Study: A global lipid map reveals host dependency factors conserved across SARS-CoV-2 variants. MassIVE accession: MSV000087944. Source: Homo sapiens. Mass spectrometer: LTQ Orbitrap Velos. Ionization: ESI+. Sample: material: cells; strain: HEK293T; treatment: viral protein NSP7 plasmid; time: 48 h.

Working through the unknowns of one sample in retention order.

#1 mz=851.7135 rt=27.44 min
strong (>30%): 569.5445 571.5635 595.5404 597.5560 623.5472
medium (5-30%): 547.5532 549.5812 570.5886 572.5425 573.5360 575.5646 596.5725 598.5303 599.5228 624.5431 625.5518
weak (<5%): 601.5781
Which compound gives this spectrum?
Ion formula C53H96NaO6+; adduct and structure open. A better scan would help confirm this.

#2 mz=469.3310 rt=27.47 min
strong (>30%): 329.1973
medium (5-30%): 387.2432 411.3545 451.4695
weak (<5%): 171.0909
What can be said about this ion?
Tentative composition C28H46NaO4+. A better scan would help confirm this. Much of the strong signal is not assigned to this ion.

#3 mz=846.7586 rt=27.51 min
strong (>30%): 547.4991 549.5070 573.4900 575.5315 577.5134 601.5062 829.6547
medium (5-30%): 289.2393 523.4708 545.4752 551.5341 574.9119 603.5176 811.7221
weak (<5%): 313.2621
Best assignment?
Precursor loses H2O + NH3 to 811.7221. Ion formula C53H100NO6+; adduct and structure open.

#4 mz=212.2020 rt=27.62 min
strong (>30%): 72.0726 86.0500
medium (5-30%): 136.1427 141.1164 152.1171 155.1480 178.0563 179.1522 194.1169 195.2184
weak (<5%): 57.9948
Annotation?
Tentative composition C13H26NO+. Much of the strong signal is not assigned to this ion.

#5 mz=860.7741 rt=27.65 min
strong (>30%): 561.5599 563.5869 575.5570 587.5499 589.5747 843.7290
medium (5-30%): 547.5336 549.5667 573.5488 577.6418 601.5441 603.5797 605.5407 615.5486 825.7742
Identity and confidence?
Ion formula C54H102NO6+; adduct and structure open. A better scan would help confirm this.

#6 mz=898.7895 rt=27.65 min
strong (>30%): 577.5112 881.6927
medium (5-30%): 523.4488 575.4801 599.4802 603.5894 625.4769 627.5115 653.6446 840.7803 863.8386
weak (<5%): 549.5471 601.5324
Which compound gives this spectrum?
Tentative composition C57H104NO6+. Much of the strong signal is not assigned to this ion.

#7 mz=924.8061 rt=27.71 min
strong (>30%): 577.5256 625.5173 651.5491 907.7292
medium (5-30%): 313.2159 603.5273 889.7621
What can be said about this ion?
Ion formula C59H106NO6+; adduct and structure open.

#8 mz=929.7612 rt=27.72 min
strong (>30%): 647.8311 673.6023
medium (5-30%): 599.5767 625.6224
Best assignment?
Ion formula C59H102NaO6+; adduct and structure open. A better scan would help confirm this. Much of the strong signal is not assigned to this ion.

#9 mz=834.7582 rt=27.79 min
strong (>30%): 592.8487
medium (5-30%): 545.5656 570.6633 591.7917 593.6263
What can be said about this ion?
Tentative composition C52H100NO6+. A better scan would help confirm this. Much of the strong signal is not assigned to this ion.

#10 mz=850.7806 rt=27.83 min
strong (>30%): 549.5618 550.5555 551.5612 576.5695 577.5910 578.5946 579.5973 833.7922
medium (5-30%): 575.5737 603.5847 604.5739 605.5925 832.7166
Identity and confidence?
Tentative composition C53H102NO6+. The selected precursor is its M+2 isotope peak.

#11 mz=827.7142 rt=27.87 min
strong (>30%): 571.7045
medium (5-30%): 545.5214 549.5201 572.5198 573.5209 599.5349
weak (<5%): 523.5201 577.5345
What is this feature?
Tentative composition C51H96NaO6+. A better scan would help confirm this.

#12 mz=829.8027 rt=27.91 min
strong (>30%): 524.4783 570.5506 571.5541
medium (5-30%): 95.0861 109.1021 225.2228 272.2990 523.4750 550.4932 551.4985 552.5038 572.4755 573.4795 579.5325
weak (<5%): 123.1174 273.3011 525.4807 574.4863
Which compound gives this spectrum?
Fragments with one fitting formula: 109.1021 C8H13+, 95.0861 C7H11+.

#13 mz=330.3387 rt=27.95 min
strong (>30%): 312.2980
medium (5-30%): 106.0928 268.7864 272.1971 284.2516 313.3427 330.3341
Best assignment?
Tentative composition C20H44NO2+. Much of the strong signal is not assigned to this ion.

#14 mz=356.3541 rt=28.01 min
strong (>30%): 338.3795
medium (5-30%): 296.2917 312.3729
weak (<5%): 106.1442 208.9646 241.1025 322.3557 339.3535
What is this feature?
Ion formula C22H46NO2+; adduct and structure open. Much of the strong signal is not assigned to this ion.

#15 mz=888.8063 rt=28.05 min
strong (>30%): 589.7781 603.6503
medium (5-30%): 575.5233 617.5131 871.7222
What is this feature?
Tentative composition C56H106NO6+. A better scan would help confirm this.

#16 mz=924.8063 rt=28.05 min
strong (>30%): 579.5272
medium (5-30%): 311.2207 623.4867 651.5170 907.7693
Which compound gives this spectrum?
Ion formula C59H106NO6+; adduct and structure open. Class: Glycerolipids. A better scan would help confirm this. Confidence 0.98.

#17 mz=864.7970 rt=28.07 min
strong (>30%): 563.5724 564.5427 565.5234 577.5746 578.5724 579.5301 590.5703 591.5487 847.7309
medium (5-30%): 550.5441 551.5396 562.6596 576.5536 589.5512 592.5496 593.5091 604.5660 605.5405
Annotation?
Tentative composition C54H104NO6+. The selected precursor is its M+2 isotope peak.

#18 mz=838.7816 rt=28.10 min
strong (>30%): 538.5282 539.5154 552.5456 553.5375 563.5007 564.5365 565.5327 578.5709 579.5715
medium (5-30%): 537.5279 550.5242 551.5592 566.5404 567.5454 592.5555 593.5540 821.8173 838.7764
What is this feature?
Tentative composition C52H102NO6+. The selected precursor is its M+2 isotope peak.

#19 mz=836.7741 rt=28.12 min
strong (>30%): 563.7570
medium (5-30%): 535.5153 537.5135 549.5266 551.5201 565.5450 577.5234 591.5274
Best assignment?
Tentative composition C52H102NO6+. Much of the strong signal is not assigned to this ion.

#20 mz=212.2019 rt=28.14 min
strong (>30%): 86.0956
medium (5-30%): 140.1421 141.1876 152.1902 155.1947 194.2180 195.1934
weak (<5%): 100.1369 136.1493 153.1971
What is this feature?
Tentative composition C13H26NO+. A better scan would help confirm this.

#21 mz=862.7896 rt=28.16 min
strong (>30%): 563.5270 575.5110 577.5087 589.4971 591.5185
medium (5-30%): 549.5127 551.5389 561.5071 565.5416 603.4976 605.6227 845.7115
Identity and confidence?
Tentative composition C54H104NO6+.

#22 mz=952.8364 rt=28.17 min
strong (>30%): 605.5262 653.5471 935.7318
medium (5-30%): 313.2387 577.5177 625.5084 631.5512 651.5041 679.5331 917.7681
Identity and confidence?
Ion formula C61H110NO6+; adduct and structure open. Much of the strong signal is not assigned to this ion.

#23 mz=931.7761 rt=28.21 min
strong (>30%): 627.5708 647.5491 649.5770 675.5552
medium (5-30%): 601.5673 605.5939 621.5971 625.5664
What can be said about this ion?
Ion formula C59H104NaO6+; adduct and structure open. A better scan would help confirm this. Confidence 0.95.

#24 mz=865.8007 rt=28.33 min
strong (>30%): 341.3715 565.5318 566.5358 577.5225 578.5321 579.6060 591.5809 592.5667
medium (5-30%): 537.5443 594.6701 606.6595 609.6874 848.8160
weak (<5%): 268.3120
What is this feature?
Tentative composition C53H105N2O6+. A better scan would help confirm this.

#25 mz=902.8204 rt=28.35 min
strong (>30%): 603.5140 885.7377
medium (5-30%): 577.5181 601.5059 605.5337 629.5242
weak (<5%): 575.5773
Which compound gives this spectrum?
Tentative composition C57H108NO6+. Much of the strong signal is not assigned to this ion.
